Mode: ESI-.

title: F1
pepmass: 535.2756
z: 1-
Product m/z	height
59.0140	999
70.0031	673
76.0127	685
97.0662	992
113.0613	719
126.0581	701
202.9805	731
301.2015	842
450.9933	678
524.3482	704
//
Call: Tentative composition C25H43O12-. This ion alone may not settle the call. Much of the strong signal is not assigned to this ion. tR 718 s. CE 30.

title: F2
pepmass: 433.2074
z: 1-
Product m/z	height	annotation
57.0347	247	C3H5O-
59.0138	999	C2H3O2-
87.0090	253	C3H3O3-
97.0651	156	C6H9O-
99.0453	229	C5H7O2-
121.8912	170
244.9773	177
245.0877	156	C7H17O9-
335.0116	181
//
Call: Tentative composition C20H33O10-. This scan alone may not settle the call. Confidence 0.83. tR 714 s. CE 30.

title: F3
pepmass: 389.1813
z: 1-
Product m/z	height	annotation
59.0138	999	C2H3O2-
85.0294	45	C4H5O2-
118.0263	46
143.0707	59	C7H11O3-
260.0836	49
362.8580	45
//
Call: Tentative composition C18H29O9-. Confidence 0.74. The spectrum may be mixed. tR 719 s. CE 30.

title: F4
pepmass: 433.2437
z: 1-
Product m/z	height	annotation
59.0139	999	C2H3O2-
87.0093	221	C3H3O3-
115.9557	205
181.9673	202
244.9766	328
//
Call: Tentative composition C21H37O9-. Confidence 0.64. The spectrum may be mixed. tR 718 s. CE 30.

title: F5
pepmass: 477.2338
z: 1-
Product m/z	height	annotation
56.8929	152
57.0347	336	C3H5O-
59.0138	999	C2H3O2-
136.5695	192
//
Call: Tentative composition C22H37O11-. Confidence 0.83. The spectrum may be mixed. tR 718 s. CE 30.

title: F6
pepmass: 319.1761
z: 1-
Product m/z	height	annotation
59.0139	999	C2H3O2-
73.2964	141
83.1497	172
83.6222	161
87.0089	206	C3H3O3-
90.4496	141
166.7106	147
//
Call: The ion is C15H27O7-. This scan alone may not settle the call. Confidence 0.96. tR 715 s. CE 30.

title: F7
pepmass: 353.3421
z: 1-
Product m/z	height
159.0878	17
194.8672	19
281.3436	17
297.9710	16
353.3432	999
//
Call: Tentative composition C23H45O2-. This scan alone may not settle the call. tR 716 s. CE 30.

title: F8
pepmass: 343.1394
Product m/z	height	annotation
59.0139	999	C2H3O2-
87.0087	479	C3H3O3-
88.4929	261
113.0616	267	C6H9O2-
//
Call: The ion is C16H23O8-. Confidence 0.96. The spectrum may be mixed. tR 718 s. CE 30.

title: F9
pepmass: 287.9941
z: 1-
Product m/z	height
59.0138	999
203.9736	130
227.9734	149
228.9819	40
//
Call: Precursor loses C2H4O2 to 227.9734. Formula candidates: C8H8N3O5P2- 0.68; C6H11NO8PS- 0.17. If right, neutral C8H9N3O5P2, [M-H]-. Under C8H8N3O5P2-: main product ions: 227.9734 C6H4N3O3P2-, 203.9736 C4H4N3O3P2-, 59.0138 C2H3O2-. tR 716 s. CE 30.

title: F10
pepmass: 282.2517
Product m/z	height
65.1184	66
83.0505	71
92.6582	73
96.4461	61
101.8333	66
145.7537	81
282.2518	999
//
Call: Tentative composition C18H33O2-. What was isolated is the M+1 isotope of that ion. tR 718 s. CE 30.

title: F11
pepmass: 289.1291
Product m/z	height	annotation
59.0138	999	C2H3O2-
87.0086	95	C3H3O3-
99.0453	78	C5H7O2-
113.0606	141	C6H9O2-
175.9632	63
228.9745	76
229.9789	70
289.1312	219	C13H21O7- (precursor)
//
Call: Tentative composition C13H21O7-. Confidence 0.80. The spectrum may be mixed. tR 719 s. CE 30.

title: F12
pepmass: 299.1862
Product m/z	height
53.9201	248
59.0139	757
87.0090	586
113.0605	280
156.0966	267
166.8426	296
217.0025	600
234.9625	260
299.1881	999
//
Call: The ion is C16H27O5-. This scan alone may not settle the call. The spectrum may be mixed. tR 718 s. CE 30.

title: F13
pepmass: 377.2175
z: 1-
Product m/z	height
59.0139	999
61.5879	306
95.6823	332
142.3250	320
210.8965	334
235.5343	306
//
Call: Tentative composition C18H33O8-. This scan alone may not settle the call. Much of the strong signal is not assigned to this ion. The spectrum may be mixed. tR 715 s. CE 30.

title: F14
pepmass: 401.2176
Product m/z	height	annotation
53.2319	136
56.5753	123
59.0137	999	C2H3O2-
76.5974	154
129.1289	137	C8H17O-
154.6936	158
196.3410	149
218.9180	194
//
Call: The ion is C20H33O8-. Confidence 0.96. The spectrum may be mixed. tR 718 s. CE 30.

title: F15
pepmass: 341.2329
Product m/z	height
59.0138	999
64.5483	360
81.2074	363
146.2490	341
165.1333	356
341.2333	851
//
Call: The ion is C19H33O5-. This scan alone may not settle the call. The spectrum may be mixed. tR 716 s. CE 30.

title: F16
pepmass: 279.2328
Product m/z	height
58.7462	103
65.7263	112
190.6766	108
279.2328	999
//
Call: The ion is C18H31O2-. May be an in-source fragment. tR 716 s. CE 30.

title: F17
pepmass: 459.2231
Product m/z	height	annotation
59.0138	999	C2H3O2-
97.0658	267	C6H9O-
113.0608	236	C6H9O2-
130.0107	217
165.0439	221
274.1700	198
346.0116	245
414.4159	259
//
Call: The ion is C22H35O10-. This scan alone may not settle the call. Confidence 0.91. The spectrum may be mixed. tR 715 s. CE 30.

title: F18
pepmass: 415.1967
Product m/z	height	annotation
54.0849	142
59.0137	999	C2H3O2-
81.0160	135
87.0089	361	C3H3O3-
143.0715	215	C7H11O3-
//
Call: Tentative composition C20H31O9-. Confidence 0.71. The spectrum may be mixed. tR 715 s. CE 30.

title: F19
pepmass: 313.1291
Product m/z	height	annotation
59.0138	999	C2H3O2-
87.0088	193	C3H3O3-
91.0223	199
253.9887	180
313.1281	255	C15H21O7- (precursor)
//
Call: Tentative composition C15H21O7-. This scan alone may not settle the call. Confidence 0.81. The spectrum may be mixed. tR 715 s. CE 30.

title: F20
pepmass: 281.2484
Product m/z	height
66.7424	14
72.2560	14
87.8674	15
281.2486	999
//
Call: The ion is C18H33O2-. This scan alone may not settle the call. tR 717 s. CE 30.

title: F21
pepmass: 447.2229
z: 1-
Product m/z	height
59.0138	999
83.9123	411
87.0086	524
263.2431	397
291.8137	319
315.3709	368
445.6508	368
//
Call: Tentative composition C21H35O10-. Much of the strong signal is not assigned to this ion. The spectrum may be mixed. tR 717 s. CE 30.

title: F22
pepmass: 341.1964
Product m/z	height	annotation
59.0139	999	C2H3O2-
87.0087	543	C3H3O3-
99.9644	362
112.9865	387
172.1723	343
259.1163	404
//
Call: The ion is C18H29O6-. This scan alone may not settle the call. Confidence 0.91. The spectrum may be mixed. tR 718 s. CE 30.

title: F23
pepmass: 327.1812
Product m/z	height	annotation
59.0139	999	C2H3O2-
309.2438	456
315.1294	355
//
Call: Tentative composition C17H27O6-. Confidence 0.72. The spectrum may be mixed. tR 716 s. CE 30.

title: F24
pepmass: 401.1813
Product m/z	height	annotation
59.0139	999	C2H3O2-
87.0088	222	C3H3O3-
99.7641	157
118.2282	128
131.0915	139
265.3778	146
//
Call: The ion is C19H29O9-. Confidence 0.92. The spectrum may be mixed. tR 717 s. CE 30.

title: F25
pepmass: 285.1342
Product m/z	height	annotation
56.9131	309
59.0138	999	C2H3O2-
68.0992	233
87.0089	344	C3H3O3-
121.0303	250	C7H5O2-
260.7114	251
267.1994	305
285.1341	443	C14H21O6- (precursor)
//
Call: Tentative composition C14H21O6-. This scan alone may not settle the call. Confidence 0.88. The spectrum may be mixed. tR 718 s. CE 30.

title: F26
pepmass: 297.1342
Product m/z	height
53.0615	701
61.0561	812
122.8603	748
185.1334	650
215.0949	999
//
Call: Tentative composition C15H21O6-. This scan alone may not settle the call. The spectrum may be mixed. tR 715 s. CE 30.

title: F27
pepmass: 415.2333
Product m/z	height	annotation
59.0137	999	C2H3O2-
77.6507	132
87.0089	317	C3H3O3-
159.6873	133
415.2306	177	C21H35O8- (precursor)
//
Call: The ion is C21H35O8-. Confidence 0.99. The spectrum may be mixed. tR 718 s. CE 30.

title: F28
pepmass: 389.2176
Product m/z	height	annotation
59.0138	999	C2H3O2-
72.0323	50
87.0089	52	C3H3O3-
152.0580	45
373.3012	42
//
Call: Tentative composition C19H33O8-. Confidence 0.73. The spectrum may be mixed. tR 717 s. CE 30.

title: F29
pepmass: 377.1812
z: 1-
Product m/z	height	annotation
57.0346	348	C3H5O-
59.0139	999	C2H3O2-
59.0176	280
113.0610	287	C6H9O2-
//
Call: Tentative composition C17H29O9-. This scan alone may not settle the call. Confidence 0.87. The spectrum may be mixed. tR 717 s. CE 30.

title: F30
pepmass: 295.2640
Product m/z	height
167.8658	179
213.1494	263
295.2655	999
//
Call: The ion is C19H35O2-. This scan alone may not settle the call. The spectrum may be mixed. tR 717 s. CE 30.

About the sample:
Sample origin: Caenorhabditis elegans
Acquired on: Thermo Orbitrap ID-X Tribrid
Preparation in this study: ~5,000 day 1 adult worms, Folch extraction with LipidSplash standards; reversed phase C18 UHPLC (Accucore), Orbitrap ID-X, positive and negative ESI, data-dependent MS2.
Sample metadata: time: day 1 adult; medium: NGM plates with OP50, 51 mM NaCl; material: whole worms (day 1 adults); method: negative mode lipidomics, C18; genotype: osm-8(dr170) mutant
Study: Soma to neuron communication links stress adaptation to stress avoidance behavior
